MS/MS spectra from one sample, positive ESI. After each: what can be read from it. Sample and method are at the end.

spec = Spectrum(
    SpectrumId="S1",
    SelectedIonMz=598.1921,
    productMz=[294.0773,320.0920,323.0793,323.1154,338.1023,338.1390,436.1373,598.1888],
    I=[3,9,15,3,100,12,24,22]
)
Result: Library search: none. Candidate ion formulas, none certain: C30H32NO12+, score 0.59. If C30H32NO12+: fragment formulas: 338.1390 C20H20NO4+, 338.1023 C19H16NO5+, 320.0920 C19H14NO4+. Collision energy 27.5.

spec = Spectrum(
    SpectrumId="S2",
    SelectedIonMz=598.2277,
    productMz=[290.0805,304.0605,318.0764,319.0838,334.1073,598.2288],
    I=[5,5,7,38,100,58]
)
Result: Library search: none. Candidate ion formulas, none certain: C31H36NO11+, score 0.61. If C31H36NO11+: peaks explained: 334.1073 C20H16NO4+, 318.0764 C19H12NO4+, 304.0605 C18H10NO4+, 290.0805 C18H12NO3+. Collision energy 27.5.

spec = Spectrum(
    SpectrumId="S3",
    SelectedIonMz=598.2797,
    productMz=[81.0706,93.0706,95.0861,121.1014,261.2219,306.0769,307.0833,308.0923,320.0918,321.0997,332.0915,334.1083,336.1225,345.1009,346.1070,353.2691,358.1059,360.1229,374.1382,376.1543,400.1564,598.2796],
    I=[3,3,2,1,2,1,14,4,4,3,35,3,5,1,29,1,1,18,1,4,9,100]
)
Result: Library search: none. Candidate ion formulas, none certain: C36H40NO7+, score 0.55. If right, neutral C36H39NO7, [M+H]+. If C36H40NO7+: peaks explained: 400.1564 C25H22NO4+, 376.1543 C23H22NO4+, 360.1229 C22H18NO4+, 346.1070 C21H16NO4+, 336.1225 C20H18NO4+, 334.1083 C20H16NO4+, 332.0915 C20H14NO4+, 320.0918 C19H14NO4+, 308.0923 C18H14NO4+, 261.2219 C18H29O+, 95.0861 C7H11+, 93.0706 C7H9+, 81.0706 C6H9+. Collision energy 27.5.

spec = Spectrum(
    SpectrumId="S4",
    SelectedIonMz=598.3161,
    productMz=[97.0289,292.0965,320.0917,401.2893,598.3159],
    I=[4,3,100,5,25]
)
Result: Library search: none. Candidate ion formulas, none certain: C37H44NO6+, score 0.53. Collision energy 27.5.

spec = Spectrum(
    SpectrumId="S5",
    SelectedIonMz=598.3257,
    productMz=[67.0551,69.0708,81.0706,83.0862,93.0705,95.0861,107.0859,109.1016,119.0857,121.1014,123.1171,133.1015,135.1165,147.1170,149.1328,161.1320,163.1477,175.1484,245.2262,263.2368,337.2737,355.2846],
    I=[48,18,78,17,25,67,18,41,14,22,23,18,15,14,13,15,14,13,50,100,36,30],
    ion=["C5H7+","C5H9+","C6H9+","C6H11+","C7H9+","C7H11+","C8H11+","C8H13+","C9H11+","C9H13+","C9H15+","C10H13+","C10H15+","C11H15+","C11H17+","C12H17+","C12H19+","C13H19+","C18H29+","C18H31O+","C21H37O3+","C21H39O4+"]
)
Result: Tentatively the lipid SQMG 18:2 (C27H48O11S, [M+NH4]+). Confidence 0.57. Collision energy 27.5.

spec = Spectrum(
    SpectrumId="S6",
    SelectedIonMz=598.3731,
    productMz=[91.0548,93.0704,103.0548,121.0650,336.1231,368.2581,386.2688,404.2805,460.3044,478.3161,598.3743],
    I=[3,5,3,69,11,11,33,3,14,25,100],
    ion=["C7H7+","C7H9+","C8H7+","C8H9O+","","C24H34NO2+","C24H36NO3+","C24H38NO4+ (C11H14O3 lost)","C27H42NO5+ (C8H10O2 lost)","C27H44NO6+ (C8H8O lost)","precursor"]
)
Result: Tentative composition C35H52NO7+. Confidence 0.51. Collision energy 27.5.

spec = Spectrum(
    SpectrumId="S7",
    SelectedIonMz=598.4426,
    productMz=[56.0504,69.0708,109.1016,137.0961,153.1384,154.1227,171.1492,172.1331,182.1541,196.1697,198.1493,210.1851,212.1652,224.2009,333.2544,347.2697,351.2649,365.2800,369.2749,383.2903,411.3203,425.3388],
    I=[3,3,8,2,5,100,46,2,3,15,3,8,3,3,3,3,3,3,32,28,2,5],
    ion=["","","C8H13+","","C9H17N2+","C9H16NO+","C9H19N2O+","","","C12H22NO+","","C13H24NO+","","","","","","","C20H37N2O4+","C21H39N2O4+","","C24H45N2O4+ (C8H15NO3 lost)"]
)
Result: Tentative composition C32H60N3O7+. Confidence 0.51. Collision energy 27.5.

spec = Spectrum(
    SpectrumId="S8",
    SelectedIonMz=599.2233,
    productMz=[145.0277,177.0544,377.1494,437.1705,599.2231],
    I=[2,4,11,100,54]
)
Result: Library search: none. Candidate ion formulas, none certain: C30H35N2O11+, score 0.18. Mass differences fit C6H10O5 to 437.1705. Collision energy 27.5.

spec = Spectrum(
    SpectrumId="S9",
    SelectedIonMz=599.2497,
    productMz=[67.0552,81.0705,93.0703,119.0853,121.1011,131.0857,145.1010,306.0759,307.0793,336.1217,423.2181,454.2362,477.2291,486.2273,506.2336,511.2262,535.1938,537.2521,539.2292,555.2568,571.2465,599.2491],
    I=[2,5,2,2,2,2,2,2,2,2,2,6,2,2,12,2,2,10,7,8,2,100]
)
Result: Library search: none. No confident formula. Mass differences fit C2H4O2 to 539.2292, C6H8O6 to 423.2181. Low-mass fragments fit 145.1010 C11H13+, 131.0857 C10H11+, 121.1011 C9H13+, 119.0853 C9H11+, 93.0703 C7H9+, 81.0705 C6H9+. Collision energy 27.5.

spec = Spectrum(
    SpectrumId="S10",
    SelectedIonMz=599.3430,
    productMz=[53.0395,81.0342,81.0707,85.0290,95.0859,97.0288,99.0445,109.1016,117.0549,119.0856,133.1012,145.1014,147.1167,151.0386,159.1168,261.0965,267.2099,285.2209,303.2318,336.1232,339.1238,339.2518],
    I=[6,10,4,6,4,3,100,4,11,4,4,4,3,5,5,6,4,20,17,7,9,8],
    ion=["C4H5+","C5H5O+","","C4H5O2+","C7H11+","","C5H7O2+","","C5H9O3+","","","","","C8H7O3+","C12H15+","C11H17O7+","","C20H29O+","C20H31O2+","","","C20H35O4+"]
)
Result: Tentative composition C31H51O11+. Confidence 0.86. Collision energy 27.5.

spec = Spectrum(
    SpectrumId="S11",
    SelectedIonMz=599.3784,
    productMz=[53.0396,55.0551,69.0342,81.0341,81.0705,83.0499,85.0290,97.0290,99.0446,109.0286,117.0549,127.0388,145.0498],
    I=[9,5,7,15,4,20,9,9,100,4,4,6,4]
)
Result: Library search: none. Candidate ion formulas, none certain: C32H55O10+, score 0.67. If right, neutral C32H54O10, [M+H]+. If C32H55O10+: fragments: 127.0388 C6H7O3+, 117.0549 C5H9O3+, 109.0286 C6H5O2+, 99.0446 C5H7O2+, 97.0290 C5H5O2+, 85.0290 C4H5O2+, 83.0499 C5H7O+, 81.0341 C5H5O+, 69.0342 C4H5O+, 55.0551 C4H7+, 53.0396 C4H5+. Collision energy 27.5.

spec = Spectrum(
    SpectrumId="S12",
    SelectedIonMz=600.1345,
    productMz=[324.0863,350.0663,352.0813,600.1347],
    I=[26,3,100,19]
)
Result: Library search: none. Candidate ion formulas, none certain: C28H26NO14+, score 0.82. If right, neutral C28H22O14, [M+NH4]+. If C28H26NO14+: assigned ions: 352.0813 C19H14NO6+, 324.0863 C18H14NO5+. Collision energy 27.5.

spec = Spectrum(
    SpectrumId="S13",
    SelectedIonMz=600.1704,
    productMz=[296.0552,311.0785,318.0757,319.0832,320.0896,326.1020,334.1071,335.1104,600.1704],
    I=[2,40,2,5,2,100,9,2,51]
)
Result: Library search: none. Candidate ion formulas, none certain: C29H30NO13+, score 0.61. If C29H30NO13+: fragments: 334.1071 C20H16NO4+, 326.1020 C18H16NO5+. Collision energy 27.5.

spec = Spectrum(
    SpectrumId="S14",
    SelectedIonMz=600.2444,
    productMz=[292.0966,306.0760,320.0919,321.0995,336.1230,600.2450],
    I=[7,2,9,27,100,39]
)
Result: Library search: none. Candidate ion formulas, none certain: C31H38NO11+, score 0.67. If C31H38NO11+: fragments: 336.1230 C20H18NO4+, 320.0919 C19H14NO4+, 292.0966 C18H14NO3+. Collision energy 27.5.

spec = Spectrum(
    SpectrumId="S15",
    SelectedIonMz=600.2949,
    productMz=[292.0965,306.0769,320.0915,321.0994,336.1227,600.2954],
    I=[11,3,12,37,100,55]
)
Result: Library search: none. Candidate ion formulas, none certain: C36H42NO7+, score 0.48. Collision energy 27.5.

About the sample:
Study organism: Coptis chinensis
MS platform: Q Exactive
Data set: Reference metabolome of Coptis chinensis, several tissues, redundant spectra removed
